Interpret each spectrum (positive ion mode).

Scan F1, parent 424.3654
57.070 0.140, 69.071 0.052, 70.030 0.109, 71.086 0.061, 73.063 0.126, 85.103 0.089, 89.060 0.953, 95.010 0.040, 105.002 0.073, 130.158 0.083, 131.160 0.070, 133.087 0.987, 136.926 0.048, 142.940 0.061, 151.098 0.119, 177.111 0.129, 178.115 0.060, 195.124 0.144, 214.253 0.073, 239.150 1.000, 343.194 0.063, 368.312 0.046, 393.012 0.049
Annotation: Tentatively Laureth-5, CCCCCCCCCCCCOCCOCCOCCOCCOCCO or a related isomer (C22H46O6, [M+NH4]+). Likely class: Organooxygen compounds. RT = 1034 s.
Assigned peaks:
- m/z 239.150 C10H23O6+
- m/z 214.253 C14H32N+
- m/z 195.124 C8H19O5+
- m/z 151.098 C6H15O4+
- m/z 71.086 C5H11+
- m/z 69.071 C5H9+
- m/z 57.070 C4H9+
Chance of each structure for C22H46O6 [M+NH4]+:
- Laureth-5, CCCCCCCCCCCCOCCOCCOCCOCCOCCO: 0.66
- CCCCCCCCCCC(C)OCCOCCOCCOCCOCCO: 0.06
- none of these: 0.28

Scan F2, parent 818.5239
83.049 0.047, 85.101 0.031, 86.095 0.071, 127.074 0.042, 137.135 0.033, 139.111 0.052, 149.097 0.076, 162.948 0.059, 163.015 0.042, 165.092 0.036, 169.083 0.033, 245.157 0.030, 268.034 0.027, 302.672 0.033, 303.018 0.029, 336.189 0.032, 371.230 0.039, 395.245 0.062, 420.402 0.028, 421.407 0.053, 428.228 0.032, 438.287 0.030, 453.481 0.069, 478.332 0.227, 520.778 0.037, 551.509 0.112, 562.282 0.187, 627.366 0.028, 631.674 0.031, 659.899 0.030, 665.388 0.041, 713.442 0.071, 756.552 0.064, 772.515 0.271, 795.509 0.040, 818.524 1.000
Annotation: Losses from the precursor: CH2O2 to 772.515. RT = 1075 s

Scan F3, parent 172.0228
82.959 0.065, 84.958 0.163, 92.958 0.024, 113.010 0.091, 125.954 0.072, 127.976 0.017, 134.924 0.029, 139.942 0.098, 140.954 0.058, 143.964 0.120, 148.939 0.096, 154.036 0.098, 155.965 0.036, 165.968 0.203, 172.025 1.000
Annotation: Likely inorganic or metal-containing ion. RT = 1101 s

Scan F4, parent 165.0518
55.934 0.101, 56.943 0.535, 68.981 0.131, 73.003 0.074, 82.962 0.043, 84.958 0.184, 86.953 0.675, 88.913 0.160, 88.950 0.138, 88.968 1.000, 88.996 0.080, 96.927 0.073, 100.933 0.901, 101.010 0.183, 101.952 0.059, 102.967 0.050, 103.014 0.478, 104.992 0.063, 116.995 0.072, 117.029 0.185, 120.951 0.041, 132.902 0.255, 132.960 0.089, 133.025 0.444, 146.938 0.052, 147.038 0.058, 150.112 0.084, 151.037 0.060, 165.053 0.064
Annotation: Losses from the precursor: CH4O to 133.025. RT = 1097 s

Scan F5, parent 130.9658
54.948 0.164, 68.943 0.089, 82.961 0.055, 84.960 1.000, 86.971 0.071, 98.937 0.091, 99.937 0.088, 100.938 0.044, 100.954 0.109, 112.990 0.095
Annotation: Likely inorganic or metal-containing ion. A better scan would help confirm this. RT = 1082 s

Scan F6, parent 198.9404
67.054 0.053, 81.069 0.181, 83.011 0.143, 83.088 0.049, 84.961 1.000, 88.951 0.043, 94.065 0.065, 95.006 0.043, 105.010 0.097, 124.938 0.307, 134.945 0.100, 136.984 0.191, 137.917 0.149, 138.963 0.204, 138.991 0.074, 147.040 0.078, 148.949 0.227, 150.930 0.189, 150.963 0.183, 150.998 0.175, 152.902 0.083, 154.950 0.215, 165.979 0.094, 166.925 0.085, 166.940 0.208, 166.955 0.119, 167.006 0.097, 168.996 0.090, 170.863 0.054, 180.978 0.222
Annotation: Likely inorganic or metal-containing ion. RT = 1090 s

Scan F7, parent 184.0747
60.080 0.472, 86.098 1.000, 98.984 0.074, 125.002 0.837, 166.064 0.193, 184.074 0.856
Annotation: The ion is C5H15NO4P+. Possibly formed in the source. Some main peaks are unassigned, so the spectrum may be mixed. RT = 1041 s

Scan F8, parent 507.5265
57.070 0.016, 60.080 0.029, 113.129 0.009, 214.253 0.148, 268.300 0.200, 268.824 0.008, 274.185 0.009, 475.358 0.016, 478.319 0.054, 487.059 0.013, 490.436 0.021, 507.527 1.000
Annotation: Candidate ion formulas, none certain: C33H67N2O+ 0.16. RT = 1046 s

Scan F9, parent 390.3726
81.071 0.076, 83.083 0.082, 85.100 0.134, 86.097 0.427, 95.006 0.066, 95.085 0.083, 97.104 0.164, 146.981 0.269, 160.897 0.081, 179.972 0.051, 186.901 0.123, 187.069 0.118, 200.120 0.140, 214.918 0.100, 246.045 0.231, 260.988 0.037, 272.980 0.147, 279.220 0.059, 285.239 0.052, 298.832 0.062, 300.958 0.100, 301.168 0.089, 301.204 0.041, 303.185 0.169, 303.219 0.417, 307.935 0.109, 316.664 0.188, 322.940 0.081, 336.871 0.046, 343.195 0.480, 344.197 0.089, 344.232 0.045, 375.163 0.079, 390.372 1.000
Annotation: No confident match or formula. RT = 1082 s

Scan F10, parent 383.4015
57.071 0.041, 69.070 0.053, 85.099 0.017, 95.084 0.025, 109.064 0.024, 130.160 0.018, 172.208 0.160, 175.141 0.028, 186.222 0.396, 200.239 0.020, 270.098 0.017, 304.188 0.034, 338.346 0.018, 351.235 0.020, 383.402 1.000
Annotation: Best ion formula, uncertain: C24H51N2O+. RT = 1050 s.
Assigned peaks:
- m/z 383.402 C24H51N2O+ (precursor)
- m/z 200.239 C13H30N+
- m/z 186.222 C12H28N+
- m/z 130.160 C8H20N+
- m/z 109.064 C7H9O+
- m/z 69.070 C5H9+

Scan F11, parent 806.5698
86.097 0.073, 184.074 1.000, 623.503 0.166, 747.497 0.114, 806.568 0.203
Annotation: Ion C46H81NO8P+, likely [M+H]+ of C46H80NO8P; structure open. Likely class: Glycerophospholipids. RT = 1066 s.
Assigned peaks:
- m/z 806.568 C46H81NO8P+ (precursor)
- m/z 747.497 C43H72O8P+
- m/z 184.074 C5H15NO4P+
- m/z 86.097 C5H12N+

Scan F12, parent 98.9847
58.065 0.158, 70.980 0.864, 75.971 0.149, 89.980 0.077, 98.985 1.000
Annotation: Likely inorganic or metal-containing ion. RT = 1089 s

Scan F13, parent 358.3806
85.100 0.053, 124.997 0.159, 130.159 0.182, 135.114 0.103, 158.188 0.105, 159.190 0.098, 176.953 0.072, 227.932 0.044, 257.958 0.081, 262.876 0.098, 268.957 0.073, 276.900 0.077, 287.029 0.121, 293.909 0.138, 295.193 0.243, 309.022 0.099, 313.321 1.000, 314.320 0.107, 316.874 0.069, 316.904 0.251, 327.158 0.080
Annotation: Losses from the precursor: C2H7N to 313.321. RT = 1081 s

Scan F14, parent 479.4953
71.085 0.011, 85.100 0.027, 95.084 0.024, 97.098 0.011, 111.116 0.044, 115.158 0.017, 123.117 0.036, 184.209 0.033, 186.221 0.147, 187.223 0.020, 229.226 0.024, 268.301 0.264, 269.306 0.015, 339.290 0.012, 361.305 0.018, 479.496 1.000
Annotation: Ion C31H63N2O+, likely [M+H]+ of C31H62N2O; structure open. A better scan would help confirm this. RT = 1039 s.
Assigned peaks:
- m/z 479.496 C31H63N2O+ (precursor)
- m/z 268.301 C18H38N+
- m/z 186.221 C12H28N+
- m/z 123.117 C9H15+
- m/z 71.085 C5H11+
Chance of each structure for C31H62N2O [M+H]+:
- CCCCCCCCC=CCCCCCCCCNC(=O)NCCCCCCCCCCCC (in silico): 0.14
- none of these: 0.86

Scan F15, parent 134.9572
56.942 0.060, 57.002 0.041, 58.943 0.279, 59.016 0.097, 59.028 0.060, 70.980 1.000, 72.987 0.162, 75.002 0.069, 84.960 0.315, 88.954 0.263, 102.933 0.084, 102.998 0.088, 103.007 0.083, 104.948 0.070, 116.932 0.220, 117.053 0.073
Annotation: Likely inorganic or metal-containing ion. RT = 1099 s

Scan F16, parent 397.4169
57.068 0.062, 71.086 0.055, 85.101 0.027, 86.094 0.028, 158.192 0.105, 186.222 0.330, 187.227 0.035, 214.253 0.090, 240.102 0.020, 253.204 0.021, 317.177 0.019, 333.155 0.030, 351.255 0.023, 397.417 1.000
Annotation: Best ion formula, uncertain: C25H53N2O+. A better scan would help confirm this. RT = 1080 s.
Assigned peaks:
- m/z 397.417 C25H53N2O+ (precursor)
- m/z 214.253 C14H32N+
- m/z 186.222 C12H28N+
- m/z 85.101 C6H13+
- m/z 71.086 C5H11+
Chance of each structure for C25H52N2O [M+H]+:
- 1,3-didodecylurea, CCCCCCCCCCCCNC(=O)NCCCCCCCCCCCC: 0.15
- tetracosylurea, CCCCCCCCCCCCCCCCCCCCCCCCNC(N)=O: 0.03
- none of these: 0.82

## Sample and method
Mass spectrometer: 6545 Q-TOF LC/MS
Study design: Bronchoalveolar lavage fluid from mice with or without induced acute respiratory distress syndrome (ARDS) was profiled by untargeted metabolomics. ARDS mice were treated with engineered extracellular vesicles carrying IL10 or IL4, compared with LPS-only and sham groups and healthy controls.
Run type: pooled QC
Dataset: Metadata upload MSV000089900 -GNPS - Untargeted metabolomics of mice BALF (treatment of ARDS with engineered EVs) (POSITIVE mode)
